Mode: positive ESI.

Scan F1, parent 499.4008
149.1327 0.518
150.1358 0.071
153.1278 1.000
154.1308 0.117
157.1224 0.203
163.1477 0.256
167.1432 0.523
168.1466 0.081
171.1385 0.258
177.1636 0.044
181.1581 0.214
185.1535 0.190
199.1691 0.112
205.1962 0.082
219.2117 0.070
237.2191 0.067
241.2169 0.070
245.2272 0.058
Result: Likely formula C29H54O6 ([M+H]+, ion C29H55O6+). Confidence 0.77. tR 6.6 min.
Assigned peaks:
- 149.1327 C11H17+
- 153.1278 C10H17O+
- 157.1224 C9H17O2+
- 163.1477 C12H19+
- 167.1432 C11H19O+
- 171.1385 C10H19O2+
- 177.1636 C13H21+
- 181.1581 C12H21O+
- 185.1535 C11H21O2+
- 199.1691 C12H23O2+
- 241.2169 C15H29O2+

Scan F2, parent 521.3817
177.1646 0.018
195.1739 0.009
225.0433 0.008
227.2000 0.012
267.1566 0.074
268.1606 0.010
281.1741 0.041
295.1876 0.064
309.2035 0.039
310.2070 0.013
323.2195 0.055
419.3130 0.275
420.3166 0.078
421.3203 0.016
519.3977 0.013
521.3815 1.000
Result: Best ion formula, uncertain: C29H54NaO6+. Confidence 0.58. tR 6.6 min.
Assigned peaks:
- 227.2000 C14H27O2+
- 267.1566 C13H24NaO4+
- 281.1741 C16H25O4+
- 295.1876 C15H28NaO4+
- 309.2035 C16H30NaO4+
- 323.2195 C17H32NaO4+
- 521.3815 C29H54NaO6+ precursor

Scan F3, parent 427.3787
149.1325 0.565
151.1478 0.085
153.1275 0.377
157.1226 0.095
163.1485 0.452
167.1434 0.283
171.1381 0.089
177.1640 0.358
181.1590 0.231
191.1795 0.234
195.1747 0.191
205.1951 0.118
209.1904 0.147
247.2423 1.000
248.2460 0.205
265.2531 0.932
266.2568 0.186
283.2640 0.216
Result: Composition C26H51O4+; not identified further. Confidence 1.00. tR 6.6 min.
Assigned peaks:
- 149.1325 C11H17+
- 151.1478 C11H19+
- 153.1275 C10H17O+
- 157.1226 C9H17O2+
- 163.1485 C12H19+
- 167.1434 C11H19O+
- 171.1381 C10H19O2+
- 177.1640 C13H21+
- 181.1590 C12H21O+
- 191.1795 C14H23+
- 195.1747 C13H23O+
- 205.1951 C15H25+
- 209.1904 C14H25O+
- 265.2531 C18H33O+

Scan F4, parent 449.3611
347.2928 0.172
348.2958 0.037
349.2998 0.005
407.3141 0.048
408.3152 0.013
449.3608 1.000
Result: [M+Na]+ of C26H50O4; a weak lead is 9-pentanoyloxyhenicosanoic acid, CCCCCCCCCCCCC(CCCCCCCC(=O)O)OC(=O)CCCC or something close to it. Another ion of the same compound would help confirm this. Confidence 0.50. tR 6.6 min.
Assigned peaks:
- 407.3141 C23H44NaO4+
- 449.3608 C26H50NaO4+ precursor

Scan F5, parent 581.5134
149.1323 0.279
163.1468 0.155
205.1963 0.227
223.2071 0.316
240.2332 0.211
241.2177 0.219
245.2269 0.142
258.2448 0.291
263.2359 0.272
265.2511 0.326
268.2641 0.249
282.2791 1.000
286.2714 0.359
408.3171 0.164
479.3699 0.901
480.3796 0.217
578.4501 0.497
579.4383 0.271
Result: Best ion formula, uncertain: C36H69O5+. Much of the strong signal is not assigned to this ion. tR 6.7 min.

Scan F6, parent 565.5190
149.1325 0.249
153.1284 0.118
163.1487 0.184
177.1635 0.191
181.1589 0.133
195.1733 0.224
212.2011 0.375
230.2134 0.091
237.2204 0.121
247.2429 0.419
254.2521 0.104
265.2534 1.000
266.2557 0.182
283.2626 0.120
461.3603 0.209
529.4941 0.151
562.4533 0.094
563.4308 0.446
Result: Best ion formula, uncertain: C36H69O4+. Another ion of the same compound would help confirm this. tR 6.8 min.

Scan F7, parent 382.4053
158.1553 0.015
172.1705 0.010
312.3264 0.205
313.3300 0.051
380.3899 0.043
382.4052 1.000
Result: Best ion formula, uncertain: C25H52NO+. A better scan would help confirm this. Confidence 0.78. tR 6.8 min.
Assigned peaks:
- 312.3264 C20H42NO+
- 382.4052 C25H52NO+ precursor

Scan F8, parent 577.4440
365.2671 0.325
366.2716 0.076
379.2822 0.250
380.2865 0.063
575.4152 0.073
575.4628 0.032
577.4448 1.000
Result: Best ion formula, uncertain: C33H62NaO6+. tR 6.8 min.

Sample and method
Instrument: maXis
Run details: method: LC-MS/MS, maXis Q-ToF, positive mode; material: synthetic acyl ester mixture with fatty acid C5:0; run type: standard
Data set: Synthetic mixtures of acyl esters
